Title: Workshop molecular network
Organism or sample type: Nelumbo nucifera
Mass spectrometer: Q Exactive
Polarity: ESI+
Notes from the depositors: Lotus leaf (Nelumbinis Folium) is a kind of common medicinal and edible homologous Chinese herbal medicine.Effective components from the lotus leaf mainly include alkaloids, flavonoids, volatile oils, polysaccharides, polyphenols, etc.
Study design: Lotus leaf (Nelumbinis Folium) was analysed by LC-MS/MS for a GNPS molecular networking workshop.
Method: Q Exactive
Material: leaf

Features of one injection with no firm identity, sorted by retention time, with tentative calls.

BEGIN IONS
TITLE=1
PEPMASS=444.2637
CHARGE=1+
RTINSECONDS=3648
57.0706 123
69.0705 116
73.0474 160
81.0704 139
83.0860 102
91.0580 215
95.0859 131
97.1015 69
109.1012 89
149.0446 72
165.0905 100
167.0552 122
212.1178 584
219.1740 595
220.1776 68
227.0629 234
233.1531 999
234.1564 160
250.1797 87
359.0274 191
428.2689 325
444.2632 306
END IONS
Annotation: Low-mass fragments fit 149.0446 C5H9O5+, 109.1012 C8H13+, 97.1015 C7H13+, 95.0859 C7H11+, 83.0860 C6H11+, 81.0704 C6H9+.

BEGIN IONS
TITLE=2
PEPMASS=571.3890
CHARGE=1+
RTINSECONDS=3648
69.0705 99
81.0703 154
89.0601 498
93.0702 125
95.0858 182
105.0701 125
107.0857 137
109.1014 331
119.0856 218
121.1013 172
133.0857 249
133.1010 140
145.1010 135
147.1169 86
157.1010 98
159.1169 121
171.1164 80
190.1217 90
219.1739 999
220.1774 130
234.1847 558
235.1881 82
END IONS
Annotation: Low-mass fragments fit 159.1169 C12H15+, 157.1010 C12H13+, 147.1169 C11H15+, 145.1010 C11H13+, 133.1010 C10H13+, 133.0857 C6H13O3+, 121.1013 C9H13+, 119.0856 C9H11+, 109.1014 C8H13+, 107.0857 C8H11+, 105.0701 C8H9+, 95.0858 C7H11+, 93.0702 C7H9+, 89.0601 C4H9O2+, 81.0703 C6H9+.

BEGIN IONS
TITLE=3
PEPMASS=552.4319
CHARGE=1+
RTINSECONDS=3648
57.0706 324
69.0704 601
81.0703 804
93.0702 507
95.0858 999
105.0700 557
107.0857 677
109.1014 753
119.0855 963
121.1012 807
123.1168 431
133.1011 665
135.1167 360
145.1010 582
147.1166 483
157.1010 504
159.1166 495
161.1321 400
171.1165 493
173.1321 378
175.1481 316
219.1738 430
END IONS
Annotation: Low-mass fragments fit 171.1165 C13H15+, 159.1166 C12H15+, 157.1010 C12H13+, 147.1166 C11H15+, 145.1010 C11H13+, 135.1167 C10H15+, 133.1011 C10H13+, 123.1168 C9H15+, 121.1012 C9H13+, 119.0855 C9H11+, 109.1014 C8H13+, 107.0857 C8H11+, 105.0700 C8H9+, 95.0858 C7H11+, 93.0702 C7H9+, 81.0703 C6H9+.

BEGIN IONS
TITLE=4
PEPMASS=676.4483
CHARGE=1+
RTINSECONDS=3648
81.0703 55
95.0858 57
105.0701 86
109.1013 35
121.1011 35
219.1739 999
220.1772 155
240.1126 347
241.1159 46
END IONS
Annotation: Low-mass fragments fit 105.0701 C8H9+, 95.0858 C7H11+, 81.0703 C6H9+.

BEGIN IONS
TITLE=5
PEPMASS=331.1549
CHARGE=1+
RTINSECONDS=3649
88.0219 65
94.0654 897 C6H8N+
98.9844 149
119.0604 373 C7H7N2+
137.0708 99 C7H9N2O+
195.0913 123 C13H11N2+
212.1178 999 C13H14N3+
213.1210 144
238.0970 192 C14H12N3O+ (loss of C6H7N)
331.1543 65 precursor
END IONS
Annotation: Ion formula probably C20H19N4O+. Class: Benzene and substituted derivatives. (p = 0.69).
Possible structures for C20H18N4O [M+H]+ (probability): 1-(N,N'-diphenylcarbamimidoyl)-3-phenylurea, O=C(NC(=Nc1ccccc1)Nc1ccccc1)Nc1ccccc1 (0.34); something else (0.66)

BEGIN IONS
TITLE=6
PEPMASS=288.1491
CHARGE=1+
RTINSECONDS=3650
88.0219 72
94.0654 78 C6H8N+
119.9936 465
121.9893 52
195.0914 717 C13H11N2+ (loss of C6H7N)
196.0948 110
270.0400 23
286.3010 76
288.1487 999 precursor
END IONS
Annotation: [M+H]+ of C19H17N3; a weak lead is Triphenylguanidine, c1ccc(N=C(Nc2ccccc2)Nc2ccccc2)cc1 or something close to it. (p = 0.57).
Possible structures for C19H17N3 [M+H]+ (probability): Triphenylguanidine, c1ccc(N=C(Nc2ccccc2)Nc2ccccc2)cc1 (0.47); C.I. Basic Red 9, N=C1C=CC(=C(c2ccc(N)cc2)c2ccc(N)cc2)C=C1 (0.03); something else (0.50)

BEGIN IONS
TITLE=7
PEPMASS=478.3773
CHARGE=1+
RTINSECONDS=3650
57.0706 74 C4H9+
69.0704 54 C5H9+
71.0861 53 C5H11+
81.0703 88 C6H9+
83.0859 47 C6H11+
85.1015 46 C6H13+
94.0654 61 C6H8N+
95.0858 111 C7H11+
97.1015 49 C7H13+
107.0856 39
109.1012 77 C8H13+
119.0604 91 C7H7N2+
121.1012 51 C9H13+
123.1168 33
195.0913 219 C13H11N2+
196.0948 31
212.1177 999 C13H14N3+
213.1211 158
284.2941 55
385.3202 34
478.3783 86 precursor
END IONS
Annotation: C31H48N3O+; most likely C31H47N3O as [M+H]+. No structure assigned. Class: Benzene and substituted derivatives. (p = 0.90).
Possible structures for C31H47N3O [M+H]+ (probability): CCCCCCCCCCCCCCCCCC(=O)NC(=Nc1ccccc1)Nc1ccccc1 (in silico) (0.20); something else (0.80)

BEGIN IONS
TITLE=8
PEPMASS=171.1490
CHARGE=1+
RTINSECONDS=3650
55.0550 47 C4H7+
57.0706 64 C4H9+
67.0547 30 C5H7+
72.0449 419 C3H6NO+ (loss of C6H13N)
83.0860 109 C6H11+ (loss of C3H8N2O)
86.0967 24
89.0713 741 C3H9N2O+ (loss of C6H10)
90.0745 24
92.0499 97 C6H6N+ (loss of C3H13NO)
93.0577 85 C6H7N+•
109.1014 78 C8H13+ (loss of CH6N2O)
130.1225 25
130.1589 340
131.1624 35
143.0852 27
155.0853 25
156.0925 26
169.1012 22
171.1488 999 precursor
END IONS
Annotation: [M+H]+ of C9H18N2O; best candidate, uncertain: 3-Cyclohexyl-1,1-dimethylurea, CN(C)C(=O)NC1CCCCC1. (p = 0.52).
Possible structures for C9H18N2O [M+H]+ (probability): 3-Cyclohexyl-1,1-dimethylurea, CN(C)C(=O)NC1CCCCC1 (0.52); something else (0.48)

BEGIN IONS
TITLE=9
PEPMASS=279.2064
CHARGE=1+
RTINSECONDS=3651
57.0706 118 C4H9+
67.0548 38
69.0705 50 C5H9+
81.0703 71 C6H9+
83.0859 55 C6H11+
93.0702 33
95.0857 72 C7H11+
97.1015 45 C7H13+
109.1013 49 C8H13+
149.0230 521
150.0265 50
163.1117 32
219.1739 999 C15H23O+ (loss of CH4N2O)
220.1773 187
245.2261 34
END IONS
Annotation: Ion formula probably C16H27N2O2+. (p = 0.68).
Possible structures for C16H26N2O2 [M+H]+ (probability): (3,5-ditert-butyl-4-hydroxyphenyl)methylurea, CC(C)(C)c1cc(CNC(N)=O)cc(C(C)(C)C)c1O (0.13); CN(Cc1cc(C(C)(C)C)c(O)c(C(C)(C)C)c1)N=O (in silico) (0.09); something else (0.78)

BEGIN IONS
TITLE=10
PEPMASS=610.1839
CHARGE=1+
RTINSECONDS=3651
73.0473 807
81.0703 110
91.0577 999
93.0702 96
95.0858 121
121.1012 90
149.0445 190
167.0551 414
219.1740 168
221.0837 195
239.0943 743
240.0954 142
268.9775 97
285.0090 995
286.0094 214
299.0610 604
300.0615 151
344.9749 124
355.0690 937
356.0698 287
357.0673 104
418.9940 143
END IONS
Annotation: Likely siloxane background ion. (p = 0.95)

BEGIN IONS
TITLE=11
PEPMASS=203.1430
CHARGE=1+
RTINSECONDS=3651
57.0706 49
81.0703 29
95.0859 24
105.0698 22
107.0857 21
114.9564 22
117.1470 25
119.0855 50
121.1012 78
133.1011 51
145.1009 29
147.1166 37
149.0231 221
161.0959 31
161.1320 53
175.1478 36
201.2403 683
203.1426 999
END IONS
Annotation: Ion formula probably C14H19O+.

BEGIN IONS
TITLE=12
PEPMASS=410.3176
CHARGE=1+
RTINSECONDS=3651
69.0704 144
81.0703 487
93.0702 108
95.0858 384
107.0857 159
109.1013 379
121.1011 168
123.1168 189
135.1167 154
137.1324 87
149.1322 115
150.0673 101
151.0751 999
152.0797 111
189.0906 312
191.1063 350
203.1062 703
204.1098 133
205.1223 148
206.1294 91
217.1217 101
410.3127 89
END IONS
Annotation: Low-mass fragments fit 137.1324 C10H17+, 135.1167 C10H15+, 123.1168 C9H15+, 121.1011 C9H13+, 109.1013 C8H13+, 107.0857 C8H11+, 95.0858 C7H11+, 93.0702 C7H9+, 81.0703 C6H9+.

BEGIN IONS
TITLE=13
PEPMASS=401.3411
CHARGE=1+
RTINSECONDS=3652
57.0706 145 C4H9+
67.0548 144 C5H7+
69.0705 195 C5H9+
81.0703 578 C6H9+
83.0860 157 C6H11+
93.0702 163 C7H9+
94.0655 309
95.0858 609 C7H11+
107.0857 258 C8H11+
109.1013 418 C8H13+
119.0856 222 C9H11+
121.1012 325 C9H13+
123.1168 220 C9H15+
135.1166 233 C10H15+
136.1120 408
147.1165 163 C11H15+
149.1323 403 C11H17+
159.1166 171 C12H15+
161.1322 258 C12H17+
217.1946 276 C16H25+
360.3253 999
361.3280 286
END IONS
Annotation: Ion formula C27H45O2+; adduct and structure open. (p = 0.99)

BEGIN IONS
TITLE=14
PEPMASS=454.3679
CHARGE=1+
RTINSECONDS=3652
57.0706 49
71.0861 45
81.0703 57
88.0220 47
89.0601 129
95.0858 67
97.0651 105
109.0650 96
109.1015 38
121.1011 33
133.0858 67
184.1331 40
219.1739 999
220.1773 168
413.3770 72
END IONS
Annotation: Candidate ion formulas, none certain: C30H48NO2+ (score 0.76, explains 65%). If C30H48NO2+: main product ions: 219.1739 C15H23O+, 109.0650 C7H9O+, 97.0651 C6H9O+, 95.0858 C7H11+, 81.0703 C6H9+, 71.0861 C5H11+, 57.0706 C4H9+.

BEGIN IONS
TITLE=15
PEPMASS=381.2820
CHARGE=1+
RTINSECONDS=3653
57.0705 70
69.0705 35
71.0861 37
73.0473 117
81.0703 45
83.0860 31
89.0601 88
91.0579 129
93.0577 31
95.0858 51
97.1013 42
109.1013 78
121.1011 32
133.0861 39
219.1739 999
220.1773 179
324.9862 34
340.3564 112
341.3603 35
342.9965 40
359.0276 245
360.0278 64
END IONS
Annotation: Low-mass fragments fit 109.1013 C8H13+, 95.0858 C7H11+, 89.0601 C4H9O2+.
